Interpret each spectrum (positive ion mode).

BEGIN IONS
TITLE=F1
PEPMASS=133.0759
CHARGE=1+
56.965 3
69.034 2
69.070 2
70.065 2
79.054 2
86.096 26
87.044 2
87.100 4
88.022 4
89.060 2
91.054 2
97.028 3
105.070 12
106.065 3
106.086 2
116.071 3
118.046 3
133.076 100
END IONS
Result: Ion formula probably C8H9N2+. This spectrum alone may not be enough to confirm it. RT = 55 s

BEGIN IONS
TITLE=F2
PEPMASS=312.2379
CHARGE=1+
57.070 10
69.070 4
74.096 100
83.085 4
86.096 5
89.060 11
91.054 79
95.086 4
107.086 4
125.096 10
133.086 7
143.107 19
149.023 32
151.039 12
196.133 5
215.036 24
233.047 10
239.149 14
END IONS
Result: Ion formula probably C14H34NO6+. (p = 0.51). RT = 54 s.
Annotated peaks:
  239.149 C10H23O6+ (loss of C4H11N)
  196.133 C11H18NO2+
  143.107 C8H15O2+
  133.086 C6H13O3+
  125.096 C8H13O+
  107.086 C8H11+
  91.054 C7H7+
  89.060 C4H9O2+
  83.085 C6H11+
  69.070 C5H9+
  57.070 C4H9+

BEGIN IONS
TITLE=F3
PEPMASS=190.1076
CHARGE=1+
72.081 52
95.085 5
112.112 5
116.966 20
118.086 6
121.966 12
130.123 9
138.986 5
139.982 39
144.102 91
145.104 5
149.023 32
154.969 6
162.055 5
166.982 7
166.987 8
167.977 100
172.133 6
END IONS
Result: Composition C8H16NO4+; not identified further. This scan alone may not settle the call. Much of the strong signal is not assigned to this ion. RT = 94 s

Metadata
Mass spectrometer: Q Exactive
Study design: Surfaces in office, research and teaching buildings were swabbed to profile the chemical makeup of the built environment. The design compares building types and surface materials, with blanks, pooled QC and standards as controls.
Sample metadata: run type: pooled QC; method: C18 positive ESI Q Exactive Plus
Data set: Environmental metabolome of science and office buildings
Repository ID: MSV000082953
